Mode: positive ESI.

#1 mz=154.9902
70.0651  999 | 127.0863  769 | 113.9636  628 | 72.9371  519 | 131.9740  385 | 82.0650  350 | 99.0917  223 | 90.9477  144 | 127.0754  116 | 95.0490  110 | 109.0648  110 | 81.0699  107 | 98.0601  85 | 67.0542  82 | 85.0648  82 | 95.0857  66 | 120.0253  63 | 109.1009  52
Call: Probably not a sample metabolite as such: iron adduct ion, FeC4H7N2O+. (p = 0.95). Retention time: 54 s.

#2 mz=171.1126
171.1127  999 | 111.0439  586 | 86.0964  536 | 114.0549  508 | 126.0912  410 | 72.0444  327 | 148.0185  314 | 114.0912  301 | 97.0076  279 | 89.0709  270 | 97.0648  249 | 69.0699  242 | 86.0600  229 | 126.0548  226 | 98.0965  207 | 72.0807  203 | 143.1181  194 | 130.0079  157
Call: Tentative composition C8H15N2O2+. (p = 0.78). Retention time: 54 s.
Assigned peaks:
  m/z 69.0699 C5H9+ (C3H6N2O2 lost)
  m/z 72.0444 C3H6NO+ (C5H9NO lost)
  m/z 72.0807 C4H10N+ (C4H5NO2 lost)
  m/z 86.0600 C4H8NO+ (C4H7NO lost)
  m/z 86.0964 C5H12N+ (C3H3NO2 lost)
  m/z 89.0709 C3H9N2O+ (C5H6O lost)
  m/z 97.0648 C6H9O+ (C2H6N2O lost)
  m/z 98.0965 C6H12N+ (C2H3NO2 lost)
  m/z 111.0439 C6H7O2+ (C2H8N2 lost)
  m/z 114.0549 C5H8NO2+ (C3H7N lost)
  m/z 114.0912 C6H12NO+ (C2H3NO lost)
  m/z 126.0548 C6H8NO2+ (C2H7N lost)
  m/z 126.0912 C7H12NO+ (CH3NO lost)
  m/z 143.1181 C7H15N2O+ (CO lost)
  m/z 171.1127 precursor

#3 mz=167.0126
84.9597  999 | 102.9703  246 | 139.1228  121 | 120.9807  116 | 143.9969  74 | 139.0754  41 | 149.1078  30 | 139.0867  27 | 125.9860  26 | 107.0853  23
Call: Likely inorganic or metal-containing ion. (p = 0.80). Retention time: 49 s.

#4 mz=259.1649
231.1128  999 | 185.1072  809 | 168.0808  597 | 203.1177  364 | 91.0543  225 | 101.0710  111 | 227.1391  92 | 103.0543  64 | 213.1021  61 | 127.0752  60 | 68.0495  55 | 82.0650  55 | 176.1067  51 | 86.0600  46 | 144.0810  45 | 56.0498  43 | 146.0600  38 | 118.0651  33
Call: Low-mass fragments fit 101.0710 C4H9N2O+, 91.0543 C7H7+, 82.0650 C5H8N+, 68.0495 C4H6N+. Possible markers: 91.0543 (benzyl or tropylium). Formula: undetermined. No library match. Retention time: 68 s.

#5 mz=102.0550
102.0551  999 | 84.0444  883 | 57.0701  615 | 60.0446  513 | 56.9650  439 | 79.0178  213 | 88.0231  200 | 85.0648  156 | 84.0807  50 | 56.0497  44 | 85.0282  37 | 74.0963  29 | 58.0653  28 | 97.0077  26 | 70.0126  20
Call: The ion is C4H8NO2+. May be an in-source fragment. Retention time: 53 s.

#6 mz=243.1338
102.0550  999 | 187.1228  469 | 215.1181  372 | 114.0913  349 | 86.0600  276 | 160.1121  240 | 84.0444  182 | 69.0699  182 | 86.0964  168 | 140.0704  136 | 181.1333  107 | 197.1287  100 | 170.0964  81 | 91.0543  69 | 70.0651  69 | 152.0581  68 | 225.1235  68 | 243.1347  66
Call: Tentative composition C11H19N2O4+. Class: Carboxylic acids and derivatives. (p = 0.74). Retention time: 68 s.
Assigned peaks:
  m/z 69.0699 C5H9+ (C6H10N2O4 lost)
  m/z 70.0651 C4H8N+ (C7H11NO4 lost)
  m/z 84.0444 C4H6NO+ (C7H13NO3 lost)
  m/z 86.0600 C4H8NO+ (C7H11NO3 lost)
  m/z 86.0964 C5H12N+ (C6H7NO4 lost)
  m/z 91.0543 C7H7+ (C4H12N2O4 lost)
  m/z 102.0550 C4H8NO2+ (C7H11NO2 lost)
  m/z 114.0913 C6H12NO+ (C5H7NO3 lost)
  m/z 140.0704 C7H10NO2+ (C4H9NO2 lost)
  m/z 181.1333 C10H17N2O+ (CH2O3 lost)
  m/z 197.1287 C10H17N2O2+ (CH2O2 lost)
  m/z 225.1235 C11H17N2O3+ (H2O lost)
  m/z 243.1347 precursor

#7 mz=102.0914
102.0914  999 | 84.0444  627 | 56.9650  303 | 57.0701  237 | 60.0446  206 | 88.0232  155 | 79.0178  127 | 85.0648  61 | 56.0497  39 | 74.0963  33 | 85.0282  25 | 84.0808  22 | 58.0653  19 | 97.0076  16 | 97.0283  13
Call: The ion is C5H12NO+. Retention time: 66 s.

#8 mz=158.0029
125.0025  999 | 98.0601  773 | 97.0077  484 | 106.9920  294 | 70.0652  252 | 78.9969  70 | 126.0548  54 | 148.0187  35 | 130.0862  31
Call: Formula: undetermined. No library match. Retention time: 53 s.

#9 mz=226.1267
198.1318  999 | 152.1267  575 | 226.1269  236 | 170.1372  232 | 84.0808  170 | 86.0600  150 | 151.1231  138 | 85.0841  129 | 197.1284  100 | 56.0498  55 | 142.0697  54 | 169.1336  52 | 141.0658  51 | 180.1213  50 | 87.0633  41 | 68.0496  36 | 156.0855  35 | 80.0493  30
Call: The ion is C11H17N2O3+. What was isolated is the M+1 isotope of that ion. Retention time: 46 s.

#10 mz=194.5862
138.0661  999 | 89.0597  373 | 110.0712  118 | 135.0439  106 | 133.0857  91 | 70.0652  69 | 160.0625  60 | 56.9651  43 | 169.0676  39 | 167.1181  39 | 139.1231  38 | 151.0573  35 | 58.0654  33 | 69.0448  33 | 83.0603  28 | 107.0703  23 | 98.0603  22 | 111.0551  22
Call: Formula: undetermined. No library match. Retention time: 55 s.

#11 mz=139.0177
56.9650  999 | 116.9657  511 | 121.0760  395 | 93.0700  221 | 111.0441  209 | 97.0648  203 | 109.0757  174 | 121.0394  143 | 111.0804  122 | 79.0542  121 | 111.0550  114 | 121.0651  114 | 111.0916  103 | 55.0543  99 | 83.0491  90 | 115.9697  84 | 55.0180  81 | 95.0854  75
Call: Low-mass fragments fit 55.0543 C4H7+. Formula: undetermined. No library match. Retention time: 70 s.

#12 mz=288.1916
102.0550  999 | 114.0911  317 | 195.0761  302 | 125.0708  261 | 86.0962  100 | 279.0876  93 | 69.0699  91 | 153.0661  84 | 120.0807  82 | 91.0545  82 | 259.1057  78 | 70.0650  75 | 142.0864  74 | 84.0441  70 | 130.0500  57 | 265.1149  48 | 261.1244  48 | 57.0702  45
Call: Tentative composition C13H26N3O4+. The call may need more than this one scan. (p = 0.70). Retention time: 73 s.
Assigned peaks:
  m/z 57.0702 C4H9+
  m/z 69.0699 C5H9+
  m/z 70.0650 C4H8N+
  m/z 84.0441 C4H6NO+
  m/z 86.0962 C5H12N+
  m/z 91.0545 C7H7+ (C6H19N3O4 lost)
  m/z 102.0550 C4H8NO2+ (C9H18N2O2 lost)
  m/z 114.0911 C6H12NO+ (C7H14N2O3 lost)
  m/z 120.0807 C8H10N+ (C5H16N2O4 lost)
  m/z 125.0708 C6H9N2O+ (C7H17NO3 lost)
  m/z 130.0500 C5H8NO3+ (C8H18N2O lost)
  m/z 142.0864 C7H12NO2+ (C6H14N2O2 lost)
  m/z 153.0661 C7H9N2O2+ (C6H17NO2 lost)

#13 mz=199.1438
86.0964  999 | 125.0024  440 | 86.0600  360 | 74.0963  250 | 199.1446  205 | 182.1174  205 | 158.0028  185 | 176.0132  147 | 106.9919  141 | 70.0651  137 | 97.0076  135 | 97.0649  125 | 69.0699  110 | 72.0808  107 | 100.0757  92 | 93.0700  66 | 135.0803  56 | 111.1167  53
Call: Tentative composition C10H19N2O2+. May be an in-source fragment. (p = 0.86). Retention time: 67 s.
Assigned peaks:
  m/z 69.0699 C5H9+ (C5H10N2O2 lost)
  m/z 70.0651 C4H8N+ (C6H11NO2 lost)
  m/z 72.0808 C4H10N+ (C6H9NO2 lost)
  m/z 74.0963 C4H12N+ (C6H7NO2 lost)
  m/z 86.0600 C4H8NO+ (C6H11NO lost)
  m/z 86.0964 C5H12N+ (C5H7NO2 lost)
  m/z 93.0700 C7H9+ (C3H10N2O2 lost)
  m/z 97.0649 C6H9O+ (C4H10N2O lost)
  m/z 100.0757 C5H10NO+ (C5H9NO lost)
  m/z 111.1167 C8H15+ (C2H4N2O2 lost)
  m/z 135.0803 C9H11O+ (CH8N2O lost)
  m/z 182.1174 C10H16NO2+ (NH3 lost)
  m/z 199.1446 precursor

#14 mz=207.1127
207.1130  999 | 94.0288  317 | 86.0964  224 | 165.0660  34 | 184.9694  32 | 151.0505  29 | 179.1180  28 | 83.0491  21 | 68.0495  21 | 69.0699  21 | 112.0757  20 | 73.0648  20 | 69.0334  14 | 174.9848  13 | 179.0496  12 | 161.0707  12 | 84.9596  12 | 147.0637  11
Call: Likely formula C11H14N2O2 ([M+H]+, ion C11H15N2O2+). Class: Carboxylic acids and derivatives. (p = 0.76). Retention time: 64 s.
Structure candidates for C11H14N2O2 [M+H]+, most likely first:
  CC(C)CC1NC(=O)c2cccn2C1=O: 0.43
  CCC(C)C1NC(=O)c2cccn2C1=O (in silico): 0.07
  other: 0.50
Assigned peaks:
  m/z 68.0495 C4H6N+ (C7H9NO2 lost)
  m/z 69.0334 C4H5O+ (C7H10N2O lost)
  m/z 69.0699 C5H9+ (C6H6N2O2 lost)
  m/z 73.0648 C4H9O+ (C7H6N2O lost)
  m/z 83.0491 C5H7O+ (C6H8N2O lost)
  m/z 86.0964 C5H12N+ (C6H3NO2 lost)
  m/z 94.0288 C5H4NO+ (C6H11NO lost)
  m/z 112.0757 C6H10NO+ (C5H5NO lost)
  m/z 151.0505 C7H7N2O2+ (C4H8 lost)
  m/z 165.0660 C8H9N2O2+ (C3H6 lost)
  m/z 179.1180 C10H15N2O+ (CO lost)
  m/z 207.1130 precursor

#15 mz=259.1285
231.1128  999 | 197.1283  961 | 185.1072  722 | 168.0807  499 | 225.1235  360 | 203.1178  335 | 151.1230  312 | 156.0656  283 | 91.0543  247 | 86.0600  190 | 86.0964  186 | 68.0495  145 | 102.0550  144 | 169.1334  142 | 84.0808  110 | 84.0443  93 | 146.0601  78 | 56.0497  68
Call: Low-mass fragments fit 156.0656 C7H10NO3+, 151.1230 C9H15N2+, 102.0550 C4H8NO2+, 91.0543 C7H7+, 86.0964 C5H12N+, 86.0600 C4H8NO+, 84.0808 C5H10N+, 84.0443 C4H6NO+, 68.0495 C4H6N+, 56.0497 C3H6N+. Possible markers: 91.0543 (benzyl or tropylium), 86.0964 (leucine or isoleucine immonium). Formula: undetermined. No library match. Retention time: 50 s.

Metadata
Source given for the study: community of bacterial strains
Instrument: Q Exactive Plus
Run details: method: Q Exactive Plus, C18, positive mode; extract: ethyl acetate; setting: sponge inner cup; material: bacterial culture ethyl acetate extract; medium: marine broth
Title: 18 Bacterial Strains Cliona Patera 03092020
Keywords: bacteria, marine, cliona patera
